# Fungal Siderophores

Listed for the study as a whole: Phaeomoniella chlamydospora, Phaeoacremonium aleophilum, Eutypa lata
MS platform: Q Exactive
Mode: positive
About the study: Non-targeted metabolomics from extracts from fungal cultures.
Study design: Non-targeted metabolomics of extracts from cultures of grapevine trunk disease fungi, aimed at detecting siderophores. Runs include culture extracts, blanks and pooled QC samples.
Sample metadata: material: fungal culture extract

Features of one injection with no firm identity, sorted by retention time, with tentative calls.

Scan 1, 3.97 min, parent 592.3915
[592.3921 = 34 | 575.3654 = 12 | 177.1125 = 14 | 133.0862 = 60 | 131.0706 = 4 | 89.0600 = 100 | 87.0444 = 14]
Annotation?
Ion C26H58NO13+, likely [M+NH4]+ of C26H54O13; structure open. Class: Organooxygen compounds. Confidence 0.82.
Peak formulas, by exact mass: 592.3921: C26H58NO13+ precursor | 575.3654: C26H55O13+ (NH3 lost) | 177.1125: C8H17O4+ | 133.0862: C6H13O3+ | 131.0706: C6H11O3+ | 89.0600: C4H9O2+ | 87.0444: C4H7O2+
Structure candidates for C26H54O13 [M+NH4]+, most likely first: CCOCCOCCOCCOCCOCCOCCOCCOCCOCCOCCOCCOCCO: 0.16 | OCCOCCOCCOCCOCCOCCCCOCCOCCOCCOCCOCCOCCO: 0.09 | other: 0.75

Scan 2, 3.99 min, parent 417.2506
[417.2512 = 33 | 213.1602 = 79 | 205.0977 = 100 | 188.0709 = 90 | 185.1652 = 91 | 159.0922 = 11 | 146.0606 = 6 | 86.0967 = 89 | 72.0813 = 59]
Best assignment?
[M+H]+ of C22H32N4O4; a weak lead is CCC(C)C(N)C(=O)NC(C(=O)NC(Cc1c[nH]c2ccccc12)C(=O)O)C(C)C or something close to it. Class: Polypeptides. Confidence 0.53.
Peak formulas, by exact mass: 417.2512: C22H33N4O4+ precursor | 213.1602: C11H21N2O2+ | 205.0977: C11H13N2O2+ | 188.0709: C11H10NO2+ | 185.1652: C10H21N2O+ | 159.0922: C10H11N2+ | 146.0606: C9H8NO+ | 86.0967: C5H12N+ | 72.0813: C4H10N+

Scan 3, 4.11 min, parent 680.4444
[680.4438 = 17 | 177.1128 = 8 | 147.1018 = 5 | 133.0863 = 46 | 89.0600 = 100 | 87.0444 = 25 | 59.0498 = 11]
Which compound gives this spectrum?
Ion C30H66NO15+, likely [M+NH4]+ of C30H62O15; structure open. Class: Organooxygen compounds. Confidence 0.87.
Peak formulas, by exact mass: 680.4438: C30H66NO15+ precursor | 177.1128: C8H17O4+ | 147.1018: C7H15O3+ | 133.0863: C6H13O3+ | 89.0600: C4H9O2+ | 87.0444: C4H7O2+ | 59.0498: C3H7O+
Structure candidates for C30H62O15 [M+NH4]+, most likely first: CCOCCOCCOCCOCCOCCOCCOCCOCCOCCOCCOCCOCCOCCOCCO: 0.43 | OCCOCCOCCOCCOCCOCCOCCCCOCCOCCOCCOCCOCCOCCOCCO: 0.17 | other: 0.40

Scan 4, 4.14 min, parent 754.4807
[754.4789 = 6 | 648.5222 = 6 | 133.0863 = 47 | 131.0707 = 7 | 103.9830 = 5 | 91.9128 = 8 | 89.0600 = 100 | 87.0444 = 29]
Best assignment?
[M+NH4]+ of C33H68O17, probably COCCOCCOCCOCCOCCOCCOCCOCCOCCOCCOCCOCCOCCOCCOCCOCCO. Confidence 0.83.
Peak formulas, by exact mass: 754.4789: C33H72NO17+ precursor | 133.0863: C6H13O3+ | 131.0707: C6H11O3+ | 89.0600: C4H9O2+ | 87.0444: C4H7O2+
Structure candidates for C33H68O17 [M+NH4]+, most likely first: COCCOCCOCCOCCOCCOCCOCCOCCOCCOCCOCCOCCOCCOCCOCCOCCO: 0.83 | other: 0.17

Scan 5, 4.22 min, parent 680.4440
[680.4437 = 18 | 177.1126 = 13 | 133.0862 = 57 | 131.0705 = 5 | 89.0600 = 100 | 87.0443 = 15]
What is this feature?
Ion C30H66NO15+, likely [M+NH4]+ of C30H62O15; structure open. Class: Organooxygen compounds. Confidence 0.87.
Peak formulas, by exact mass: 680.4437: C30H66NO15+ precursor | 177.1126: C8H17O4+ | 133.0862: C6H13O3+ | 131.0705: C6H11O3+ | 89.0600: C4H9O2+ | 87.0443: C4H7O2+
Structure candidates for C30H62O15 [M+NH4]+, most likely first: CCOCCOCCOCCOCCOCCOCCOCCOCCOCCOCCOCCOCCOCCOCCO: 0.43 | OCCOCCOCCOCCOCCOCCOCCCCOCCOCCOCCOCCOCCOCCOCCO: 0.17 | other: 0.40

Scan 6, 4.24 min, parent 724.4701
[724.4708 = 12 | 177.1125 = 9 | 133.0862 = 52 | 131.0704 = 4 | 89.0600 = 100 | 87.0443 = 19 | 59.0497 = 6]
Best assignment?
Ion formula probably C32H70NO16+. Confidence 0.59.
Peak formulas, by exact mass: 724.4708: C32H70NO16+ precursor | 177.1125: C8H17O4+ | 133.0862: C6H13O3+ | 131.0704: C6H11O3+ | 89.0600: C4H9O2+ | 87.0443: C4H7O2+ | 59.0497: C3H7O+
Structure candidates for C32H66O16 [M+NH4]+, most likely first: OCCOCCOCCOCCOCCOCCOCCOCCCCOCCOCCOCCOCCOCCOCCOCCO (in silico): 0.11 | CCOCCOCCOCCOCCOCCOCCOCCOCCOCCOCCOCCOCCOCCOCCOCCO: 0.04 | other: 0.85

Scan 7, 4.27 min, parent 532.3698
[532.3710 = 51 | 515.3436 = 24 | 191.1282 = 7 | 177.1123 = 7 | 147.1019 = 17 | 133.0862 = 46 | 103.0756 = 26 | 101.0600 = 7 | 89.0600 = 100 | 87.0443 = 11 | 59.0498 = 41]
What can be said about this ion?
Ion C24H54NO11+, likely [M+NH4]+ of C24H50O11; structure open. Class: Organooxygen compounds. Confidence 0.88.
Peak formulas, by exact mass: 532.3710: C24H54NO11+ precursor | 515.3436: C24H51O11+ (NH3 lost) | 191.1282: C9H19O4+ | 177.1123: C8H17O4+ | 147.1019: C7H15O3+ | 133.0862: C6H13O3+ | 103.0756: C5H11O2+ | 101.0600: C5H9O2+ | 89.0600: C4H9O2+ | 87.0443: C4H7O2+ | 59.0498: C3H7O+
Structure candidates for C24H50O11 [M+NH4]+, most likely first: COCCOCCOCCOCCOCCOCCOCCOCCOCCOCCOC(C)C: 0.17 | other: 0.83

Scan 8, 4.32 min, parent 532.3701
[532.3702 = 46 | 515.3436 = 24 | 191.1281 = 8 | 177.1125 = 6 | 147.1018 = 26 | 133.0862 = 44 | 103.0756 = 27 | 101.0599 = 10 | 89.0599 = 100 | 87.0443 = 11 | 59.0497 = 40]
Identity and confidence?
Ion C24H54NO11+, likely [M+NH4]+ of C24H50O11; structure open. Class: Organooxygen compounds. Confidence 0.88.
Peak formulas, by exact mass: 532.3702: C24H54NO11+ precursor | 515.3436: C24H51O11+ (NH3 lost) | 191.1281: C9H19O4+ | 177.1125: C8H17O4+ | 147.1018: C7H15O3+ | 133.0862: C6H13O3+ | 103.0756: C5H11O2+ | 101.0599: C5H9O2+ | 89.0599: C4H9O2+ | 87.0443: C4H7O2+ | 59.0497: C3H7O+
Structure candidates for C24H50O11 [M+NH4]+, most likely first: COCCOCCOCCOCCOCCOCCOCCOCCOCCOCCOC(C)C: 0.17 | other: 0.83

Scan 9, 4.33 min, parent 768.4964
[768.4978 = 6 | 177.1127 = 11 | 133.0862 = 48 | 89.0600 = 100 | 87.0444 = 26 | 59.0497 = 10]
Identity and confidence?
Ion C34H74NO17+, likely [M+NH4]+ of C34H70O17; structure open. Class: Organooxygen compounds. Confidence 0.89.
Peak formulas, by exact mass: 768.4978: C34H74NO17+ precursor | 177.1127: C8H17O4+ | 133.0862: C6H13O3+ | 89.0600: C4H9O2+ | 87.0444: C4H7O2+ | 59.0497: C3H7O+
Structure candidates for C34H70O17 [M+NH4]+, most likely first: CCC(CO)(COCCOCCOCCOCCOCCOCCOCCO)COCCOCCOCCOCCOCCOCCOCCO (in silico): 0.07 | CCC(COCCOCCOCCOCCO)(COCCOCCOCCOCCOCCO)COCCOCCOCCOCCOCCO (in silico): 0.04 | other: 0.89

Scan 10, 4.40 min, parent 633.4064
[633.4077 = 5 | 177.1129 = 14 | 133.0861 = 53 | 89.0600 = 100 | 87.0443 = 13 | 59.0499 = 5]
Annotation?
Ion formula probably C29H61O14+. Class: Organooxygen compounds. Confidence 0.72.
Peak formulas, by exact mass: 633.4077: C29H61O14+ precursor | 177.1129: C8H17O4+ | 133.0861: C6H13O3+ | 89.0600: C4H9O2+ | 87.0443: C4H7O2+ | 59.0499: C3H7O+

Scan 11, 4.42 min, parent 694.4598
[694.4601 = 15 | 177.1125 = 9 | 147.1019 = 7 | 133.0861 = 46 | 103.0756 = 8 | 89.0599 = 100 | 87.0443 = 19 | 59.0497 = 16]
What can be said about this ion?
Ion C31H68NO15+, likely [M+NH4]+ of C31H64O15; structure open. Class: Organooxygen compounds. Confidence 0.85.
Peak formulas, by exact mass: 694.4601: C31H68NO15+ precursor | 177.1125: C8H17O4+ | 147.1019: C7H15O3+ | 133.0861: C6H13O3+ | 103.0756: C5H11O2+ | 89.0599: C4H9O2+ | 87.0443: C4H7O2+ | 59.0497: C3H7O+

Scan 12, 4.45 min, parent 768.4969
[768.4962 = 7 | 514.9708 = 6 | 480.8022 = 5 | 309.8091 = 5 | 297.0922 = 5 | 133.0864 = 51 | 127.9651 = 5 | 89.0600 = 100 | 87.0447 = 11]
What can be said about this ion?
Ion C34H74NO17+, likely [M+NH4]+ of C34H70O17; structure open. Class: Organooxygen compounds. Confidence 0.81.
Peak formulas, by exact mass: 768.4962: C34H74NO17+ precursor | 297.0922: C21H13O2+ | 133.0864: C6H13O3+ | 89.0600: C4H9O2+ | 87.0447: C4H7O2+
Structure candidates for C34H70O17 [M+NH4]+, most likely first: CCOCCOCCOCCOCCOCCOCCOCCOCCOCCOCCOCCOCCOCCOCCOCCOCCO (in silico): 0.14 | other: 0.86

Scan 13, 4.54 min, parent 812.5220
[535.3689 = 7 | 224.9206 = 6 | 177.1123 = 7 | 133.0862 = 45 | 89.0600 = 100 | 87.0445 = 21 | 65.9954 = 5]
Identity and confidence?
Ion C36H78NO18+, likely [M+NH4]+ of C36H74O18; structure open. Class: Organooxygen compounds. A better scan would help confirm this. Confidence 0.83.
Peak formulas, by exact mass: 177.1123: C8H17O4+ | 133.0862: C6H13O3+ | 89.0600: C4H9O2+ | 87.0445: C4H7O2+
Structure candidates for C36H74O18 [M+NH4]+, most likely first: CCC(COCCOCCOCCOCCOCCO)(COCCOCCOCCOCCOCCO)COCCOCCOCCOCCOCCO: 0.29 | CCC(COCCOCCOCCOCCO)(COCCOCCOCCOCCO)COCCOCCOCCOCCOCCOCCOCCO (in silico): 0.04 | CCC(CO)(COCCOCCOCCOCCOCCOCCOCCO)COCCOCCOCCOCCOCCOCCOCCOCCO (in silico): 0.03 | other: 0.64

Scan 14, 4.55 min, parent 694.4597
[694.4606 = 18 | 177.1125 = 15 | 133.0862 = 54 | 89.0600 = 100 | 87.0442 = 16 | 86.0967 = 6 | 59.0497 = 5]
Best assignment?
Ion C31H68NO15+, likely [M+NH4]+ of C31H64O15; structure open. Class: Organooxygen compounds. Confidence 0.85.
Peak formulas, by exact mass: 694.4606: C31H68NO15+ precursor | 177.1125: C8H17O4+ | 133.0862: C6H13O3+ | 89.0600: C4H9O2+ | 87.0442: C4H7O2+ | 59.0497: C3H7O+

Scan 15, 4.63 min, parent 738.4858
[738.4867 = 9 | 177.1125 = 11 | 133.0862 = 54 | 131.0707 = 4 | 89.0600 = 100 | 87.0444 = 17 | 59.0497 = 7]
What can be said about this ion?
Ion C33H72NO16+, likely [M+NH4]+ of C33H68O16; structure open. Class: Organooxygen compounds. Confidence 0.81.
Peak formulas, by exact mass: 738.4867: C33H72NO16+ precursor | 177.1125: C8H17O4+ | 133.0862: C6H13O3+ | 131.0707: C6H11O3+ | 89.0600: C4H9O2+ | 87.0444: C4H7O2+ | 59.0497: C3H7O+
Structure candidates for C33H68O16 [M+NH4]+, most likely first: CCCOCCOCCOCCOCCOCCOCCOCCOCCOCCOCCOCCOCCOCCOCCOCCO: 0.20 | other: 0.80

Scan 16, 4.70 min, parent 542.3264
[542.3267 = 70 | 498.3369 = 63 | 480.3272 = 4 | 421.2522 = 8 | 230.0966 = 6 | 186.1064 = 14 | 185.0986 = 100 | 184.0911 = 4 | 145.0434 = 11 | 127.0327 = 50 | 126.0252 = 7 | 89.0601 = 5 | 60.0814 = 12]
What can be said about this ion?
Precursor loses CO2 to 498.3369. Fragments with one fitting formula: 89.0601 C4H9O2+, 60.0814 C3H10N+. Formula candidates: C27H48N3O6S+ (score 0.12, explains 96%). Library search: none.

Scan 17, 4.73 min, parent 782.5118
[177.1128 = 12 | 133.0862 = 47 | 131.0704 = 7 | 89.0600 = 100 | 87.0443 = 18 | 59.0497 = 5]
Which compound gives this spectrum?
Ion formula probably C35H76NO17+. Confidence 0.63.
Peak formulas, by exact mass: 177.1128: C8H17O4+ | 133.0862: C6H13O3+ | 131.0704: C6H11O3+ | 89.0600: C4H9O2+ | 87.0443: C4H7O2+ | 59.0497: C3H7O+

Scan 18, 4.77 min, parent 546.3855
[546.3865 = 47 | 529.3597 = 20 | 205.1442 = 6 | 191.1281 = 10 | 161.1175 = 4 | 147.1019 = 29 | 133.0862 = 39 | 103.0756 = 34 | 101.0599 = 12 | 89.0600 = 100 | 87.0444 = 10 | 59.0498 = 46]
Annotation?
Ion formula probably C25H56NO11+. Class: Organooxygen compounds. Confidence 0.61.
Peak formulas, by exact mass: 546.3865: C25H56NO11+ precursor | 529.3597: C25H53O11+ (NH3 lost) | 205.1442: C10H21O4+ | 191.1281: C9H19O4+ | 161.1175: C8H17O3+ | 147.1019: C7H15O3+ | 133.0862: C6H13O3+ | 103.0756: C5H11O2+ | 101.0599: C5H9O2+ | 89.0600: C4H9O2+ | 87.0444: C4H7O2+ | 59.0498: C3H7O+
Structure candidates for C25H52O11 [M+NH4]+, most likely first: CCCCOCCOCCOCCOCCOCCOCCOCCOCCOCCOCCOC: 0.24 | other: 0.76

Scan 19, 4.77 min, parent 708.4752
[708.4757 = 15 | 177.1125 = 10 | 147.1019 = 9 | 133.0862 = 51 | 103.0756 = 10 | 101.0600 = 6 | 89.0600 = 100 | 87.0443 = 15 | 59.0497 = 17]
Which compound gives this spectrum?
Ion C32H70NO15+, likely [M+NH4]+ of C32H66O15; structure open. Class: Organooxygen compounds. Confidence 0.85.
Peak formulas, by exact mass: 708.4757: C32H70NO15+ precursor | 177.1125: C8H17O4+ | 147.1019: C7H15O3+ | 133.0862: C6H13O3+ | 103.0756: C5H11O2+ | 101.0600: C5H9O2+ | 89.0600: C4H9O2+ | 87.0443: C4H7O2+ | 59.0497: C3H7O+

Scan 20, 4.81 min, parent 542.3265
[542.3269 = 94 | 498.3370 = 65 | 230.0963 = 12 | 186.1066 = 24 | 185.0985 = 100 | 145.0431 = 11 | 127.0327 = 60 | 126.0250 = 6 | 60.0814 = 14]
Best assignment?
Precursor loses CO2 to 498.3370. Fragments with one fitting formula: 60.0814 C3H10N+. Formula candidates: C27H48N3O6S+ (score 0.08, explains 82%). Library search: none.

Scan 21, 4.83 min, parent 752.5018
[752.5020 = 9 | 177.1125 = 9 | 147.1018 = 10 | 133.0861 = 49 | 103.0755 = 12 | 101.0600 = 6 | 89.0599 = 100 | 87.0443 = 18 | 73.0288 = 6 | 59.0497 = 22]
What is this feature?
Ion C34H74NO16+, likely [M+NH4]+ of C34H70O16; structure open. Class: Organooxygen compounds. Confidence 0.83.
Peak formulas, by exact mass: 752.5020: C34H74NO16+ precursor | 177.1125: C8H17O4+ | 147.1018: C7H15O3+ | 133.0861: C6H13O3+ | 103.0755: C5H11O2+ | 101.0600: C5H9O2+ | 89.0599: C4H9O2+ | 87.0443: C4H7O2+ | 73.0288: C3H5O2+ | 59.0497: C3H7O+

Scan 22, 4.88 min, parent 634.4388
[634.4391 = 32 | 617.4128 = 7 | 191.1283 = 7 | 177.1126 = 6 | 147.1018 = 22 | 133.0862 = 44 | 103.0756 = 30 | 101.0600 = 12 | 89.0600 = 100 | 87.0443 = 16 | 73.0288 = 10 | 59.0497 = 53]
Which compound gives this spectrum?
Ion C29H64NO13+, likely [M+NH4]+ of C29H60O13; structure open. Class: Organooxygen compounds. Confidence 0.88.
Peak formulas, by exact mass: 634.4391: C29H64NO13+ precursor | 617.4128: C29H61O13+ (NH3 lost) | 191.1283: C9H19O4+ | 177.1126: C8H17O4+ | 147.1018: C7H15O3+ | 133.0862: C6H13O3+ | 103.0756: C5H11O2+ | 101.0600: C5H9O2+ | 89.0600: C4H9O2+ | 87.0443: C4H7O2+ | 73.0288: C3H5O2+ | 59.0497: C3H7O+
Structure candidates for C29H60O13 [M+NH4]+, most likely first: CCCCOCCOCCOCCOCCOCCOCCOCCOCCOCCOCCOCCOCCOC: 0.14 | other: 0.86

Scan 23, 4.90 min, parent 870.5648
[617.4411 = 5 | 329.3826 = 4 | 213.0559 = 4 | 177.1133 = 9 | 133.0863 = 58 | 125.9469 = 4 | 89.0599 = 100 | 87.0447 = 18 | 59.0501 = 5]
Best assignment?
Ion formula probably C39H84NO19+. Confidence 0.51.
Peak formulas, by exact mass: 213.0559: C13H9O3+ | 177.1133: C8H17O4+ | 133.0863: C6H13O3+ | 89.0599: C4H9O2+ | 87.0447: C4H7O2+ | 59.0501: C3H7O+
Structure candidates for C39H80O19 [M+NH4]+, most likely first: CCCOCCOCCOCCOCCOCCOCCOCCOCCOCCOCCOCCOCCOCCOCCOCCOCCOCCOCCO: 0.09 | COCCOCCOCCOCCOCC(CCOCCOCCOCCOCCO)(CCOCCOCCOCCOCCO)COCCOCCOCCOC: 0.04 | other: 0.87

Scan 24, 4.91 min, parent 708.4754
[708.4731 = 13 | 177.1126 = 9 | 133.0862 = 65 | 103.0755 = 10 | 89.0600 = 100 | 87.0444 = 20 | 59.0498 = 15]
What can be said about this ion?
Ion C32H70NO15+, likely [M+NH4]+ of C32H66O15; structure open. Class: Organooxygen compounds. Confidence 0.85.
Peak formulas, by exact mass: 708.4731: C32H70NO15+ precursor | 177.1126: C8H17O4+ | 133.0862: C6H13O3+ | 103.0755: C5H11O2+ | 89.0600: C4H9O2+ | 87.0444: C4H7O2+ | 59.0498: C3H7O+

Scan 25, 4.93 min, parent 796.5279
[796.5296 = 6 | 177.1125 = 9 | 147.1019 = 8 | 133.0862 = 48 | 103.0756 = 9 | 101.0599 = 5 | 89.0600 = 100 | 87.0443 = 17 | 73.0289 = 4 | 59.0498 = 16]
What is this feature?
Ion C36H78NO17+, likely [M+NH4]+ of C36H74O17; structure open. Class: Organooxygen compounds. Confidence 0.79.
Peak formulas, by exact mass: 796.5296: C36H78NO17+ precursor | 177.1125: C8H17O4+ | 147.1019: C7H15O3+ | 133.0862: C6H13O3+ | 103.0756: C5H11O2+ | 101.0599: C5H9O2+ | 89.0600: C4H9O2+ | 87.0443: C4H7O2+ | 73.0289: C3H5O2+ | 59.0498: C3H7O+
